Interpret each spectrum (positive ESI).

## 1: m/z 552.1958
strong (>30%): 281.051 355.071 371.102 445.121 552.192
medium (5-30%): 207.035 221.082 223.063 225.045 267.000 297.084 299.061 341.018 359.030 429.086
weak (<5%): 73.047 239.093 265.019 268.979 285.013 535.186
ID: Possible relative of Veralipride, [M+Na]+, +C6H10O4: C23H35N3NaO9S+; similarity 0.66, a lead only. Eluted at 328 s.

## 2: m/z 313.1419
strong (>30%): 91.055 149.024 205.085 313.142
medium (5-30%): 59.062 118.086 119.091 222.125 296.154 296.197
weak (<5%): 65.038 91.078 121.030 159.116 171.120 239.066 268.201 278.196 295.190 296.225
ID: [M+H]+ of C19H20O4; probably Benzyl butyl phthalate, CCCCOC(=O)c1ccccc1C(=O)OCc1ccccc1 or a near isomer. Likely class: Benzene and substituted derivatives. Eluted at 363 s.
Fragment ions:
- 313.142 C19H21O4+ precursor
- 205.085 C12H13O3+
- 149.024 C8H5O3+
- 121.030 C7H5O2+
- 91.055 C7H7+
Possible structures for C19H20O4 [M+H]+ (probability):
- Benzyl butyl phthalate, CCCCOC(=O)c1ccccc1C(=O)OCc1ccccc1: 0.49
- something else: 0.51

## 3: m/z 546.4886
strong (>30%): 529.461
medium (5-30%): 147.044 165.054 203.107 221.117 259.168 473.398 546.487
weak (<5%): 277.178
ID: [M+NH4]+ of C35H60O3; a weak lead is CCCCCCCCCCCCCCCCCCOC(=O)C=Cc1cc(C(C)(C)C)c(O)c(C(C)(C)C)c1 or something close to it. Eluted at 506 s.
Fragment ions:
- 546.487 C35H64NO3+ precursor
- 529.461 C35H61O3+ (NH3 lost)
- 473.398 C31H53O3+ (C4H11N lost)
- 259.168 C17H23O2+
- 221.117 C13H17O3+
- 203.107 C13H15O2+
- 165.054 C9H9O3+
- 147.044 C9H7O2+
Possible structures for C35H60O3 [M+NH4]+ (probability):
- CCCCCCCCCCCCCCCCCCOC(=O)C=Cc1cc(C(C)(C)C)c(O)c(C(C)(C)C)c1: 0.67
- something else: 0.33

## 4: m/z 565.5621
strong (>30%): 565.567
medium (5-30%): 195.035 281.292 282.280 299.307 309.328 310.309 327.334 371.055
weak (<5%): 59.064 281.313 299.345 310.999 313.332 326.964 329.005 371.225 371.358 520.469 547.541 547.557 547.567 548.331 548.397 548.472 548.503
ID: [M+H]+ of C36H72N2O2; probably N-[2-(hexadecanoylamino)ethyl]octadecanamide, CCCCCCCCCCCCCCCCCC(=O)NCCNC(=O)CCCCCCCCCCCCCCC or a near isomer. Likely class: Fatty Acyls. A better scan would help confirm this. Eluted at 468 s.
Fragment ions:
- 565.567 C36H73N2O2+ precursor
- 327.334 C20H43N2O+
- 310.309 C20H40NO+
- 309.328 C20H41N2+
- 299.307 C18H39N2O+
- 282.280 C18H36NO+
Possible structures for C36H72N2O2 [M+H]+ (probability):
- N-[2-(hexadecanoylamino)ethyl]octadecanamide, CCCCCCCCCCCCCCCCCC(=O)NCCNC(=O)CCCCCCCCCCCCCCC: 0.74
- something else: 0.26

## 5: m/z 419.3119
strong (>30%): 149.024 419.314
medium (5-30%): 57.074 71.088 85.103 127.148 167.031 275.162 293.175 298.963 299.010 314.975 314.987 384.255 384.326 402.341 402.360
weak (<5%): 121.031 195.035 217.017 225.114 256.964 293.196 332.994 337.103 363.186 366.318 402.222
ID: Ion C26H43O4+, likely [M+H]+ of C26H42O4; structure open. Likely class: Benzene and substituted derivatives. Eluted at 423 s.
Fragment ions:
- 419.314 C26H43O4+ precursor
- 293.175 C17H25O4+
- 275.162 C17H23O3+
- 225.114 C12H17O4+
- 149.024 C8H5O3+
- 127.148 C9H19+
Possible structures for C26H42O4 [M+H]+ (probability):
- Diisononyl phthalate, CC(C)CCCCCCOC(=O)c1ccccc1C(=O)OCCCCCCC(C)C: 0.14
- Bis(3,5,5-trimethylhexyl) phthalate, CC(CCOC(=O)c1ccccc1C(=O)OCCC(C)CC(C)(C)C)CC(C)(C)C: 0.05
- bis(4,5-dimethylheptyl) benzene-1,2-dicarboxylate, CCC(C)C(C)CCCOC(=O)c1ccccc1C(=O)OCCCC(C)C(C)CC: 0.04
- something else: 0.77

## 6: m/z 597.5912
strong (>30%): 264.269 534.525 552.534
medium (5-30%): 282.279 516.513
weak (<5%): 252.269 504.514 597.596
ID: Likely the lipid Cer 37:1;O2 (C37H73NO3, [M+NH4]+). Eluted at 433 s.
Fragment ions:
- 597.596 C37H77N2O3+ precursor
- 552.534 C35H70NO3+ (C2H7N lost)
- 534.525 C35H68NO2+ (C2H9NO lost)
- 516.513 C35H66NO+ (C2H11NO2 lost)
- 282.279 C18H36NO+
- 264.269 C18H34N+

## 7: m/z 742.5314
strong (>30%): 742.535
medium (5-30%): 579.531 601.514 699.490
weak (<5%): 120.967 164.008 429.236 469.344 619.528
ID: A weak lead: PE 34:0, C39H78NO8P, [M+Na]+. Eluted at 445 s.
Fragment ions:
- 742.535 C39H78NNaO8P+ precursor
- 699.490 C37H73NaO8P+ (C2H5N lost)
- 619.528 C37H72NaO5+
- 601.514 C37H70NaO4+
- 429.236 C20H39NaO6P+
- 164.008 C2H8NNaO4P+

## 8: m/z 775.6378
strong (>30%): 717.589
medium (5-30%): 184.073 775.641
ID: Tentative composition C43H88N2O7P+. Another ion of the same compound would help confirm this. Eluted at 382 s.
Fragment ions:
- 775.641 C43H88N2O7P+ precursor
- 717.589 C40H82N2O6P+ (C3H6O lost)
- 184.073 C5H15NO4P+

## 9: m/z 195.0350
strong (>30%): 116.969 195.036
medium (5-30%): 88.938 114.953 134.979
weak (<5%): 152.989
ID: Reads as inorganic or metal-containing ion. Eluted at 396 s.

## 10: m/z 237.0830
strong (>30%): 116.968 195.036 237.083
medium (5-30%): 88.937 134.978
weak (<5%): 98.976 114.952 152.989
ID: Reads as calcium adduct ion (CaC8H21O3S+). Eluted at 393 s.

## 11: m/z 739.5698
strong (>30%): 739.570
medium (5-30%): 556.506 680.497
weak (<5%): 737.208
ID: Ion C40H81N2NaO6P+, likely [M+Na]+ of C40H81N2O6P; structure open. Likely class: Sphingolipids. Eluted at 382 s.
Fragment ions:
- 739.570 C40H81N2NaO6P+ precursor
- 680.497 C37H72NNaO6P+ (C3H9N lost)

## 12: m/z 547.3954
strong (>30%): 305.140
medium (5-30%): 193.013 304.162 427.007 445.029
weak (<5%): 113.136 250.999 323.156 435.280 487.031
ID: Ion C33H55O6+, likely [M+H]+ of C33H54O6; structure open. Likely class: Benzene and substituted derivatives. A better scan would help confirm this. Eluted at 414 s.
Fragment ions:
- 305.140 C17H21O5+
- 193.013 C9H5O5+
Possible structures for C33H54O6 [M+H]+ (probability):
- Tris(2-ethylhexyl)trimellitate, CCCCC(CC)COC(=O)c1ccc(C(=O)OCC(CC)CCCC)c(C(=O)OCC(CC)CCCC)c1: 0.30
- trioctyl benzene-1,2,4-tricarboxylate, CCCCCCCCOC(=O)c1ccc(C(=O)OCCCCCCCC)c(C(=O)OCCCCCCCC)c1: 0.14
- tris(6-methylheptyl) benzene-1,2,4-tricarboxylate, CC(C)CCCCCOC(=O)c1ccc(C(=O)OCCCCCC(C)C)c(C(=O)OCCCCCC(C)C)c1: 0.13
- something else: 0.43

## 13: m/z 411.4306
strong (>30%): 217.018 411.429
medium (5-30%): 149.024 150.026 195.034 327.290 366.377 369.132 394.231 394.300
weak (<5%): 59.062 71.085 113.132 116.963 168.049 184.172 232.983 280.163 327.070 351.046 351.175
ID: Precursor loses C2H7N to 366.377. By mass alone: 71.085 C5H11+, 59.062 C2H7N2+. Eluted at 329 s.

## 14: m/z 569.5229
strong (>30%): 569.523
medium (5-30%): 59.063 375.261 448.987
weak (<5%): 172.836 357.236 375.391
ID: Tentative composition C34H69N2O4+. Another ion of the same compound would help confirm this. Eluted at 445 s.

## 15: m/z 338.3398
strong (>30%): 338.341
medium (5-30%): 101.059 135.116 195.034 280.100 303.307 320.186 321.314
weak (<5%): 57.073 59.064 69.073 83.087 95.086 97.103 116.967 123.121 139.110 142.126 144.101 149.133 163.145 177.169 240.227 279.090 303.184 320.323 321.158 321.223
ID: Likely the lipid FA 22:1 amide (C22H43NO, [M+H]+). Eluted at 387 s.

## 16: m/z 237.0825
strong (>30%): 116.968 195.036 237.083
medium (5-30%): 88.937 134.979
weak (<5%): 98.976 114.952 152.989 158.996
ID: Reads as calcium adduct ion (CaC8H21O3S+). Eluted at 422 s.

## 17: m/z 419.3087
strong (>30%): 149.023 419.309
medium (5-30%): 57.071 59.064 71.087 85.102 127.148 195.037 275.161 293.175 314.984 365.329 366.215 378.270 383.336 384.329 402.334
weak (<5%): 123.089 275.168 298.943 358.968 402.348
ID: By mass alone: 127.148 C9H19+, 85.102 C6H13+, 71.087 C5H11+, 57.071 C4H9+. Eluted at 388 s.

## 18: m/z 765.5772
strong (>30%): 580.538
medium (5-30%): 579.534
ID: Likely the lipid SM 37:2;O2 (C42H83N2O6P, [M+Na]+). Another ion of the same compound would help confirm this. Eluted at 387 s.
Fragment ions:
- 580.538 C38H71NNaO+

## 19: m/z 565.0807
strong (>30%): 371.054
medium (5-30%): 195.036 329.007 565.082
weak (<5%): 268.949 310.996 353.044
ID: Formula candidates: C27H22N2O8PS+ (score 0.12, explains 100%). Eluted at 452 s.

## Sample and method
Species: Homo sapiens
Run type: standard
Method: positive mode
Material: lipid standards
Dataset: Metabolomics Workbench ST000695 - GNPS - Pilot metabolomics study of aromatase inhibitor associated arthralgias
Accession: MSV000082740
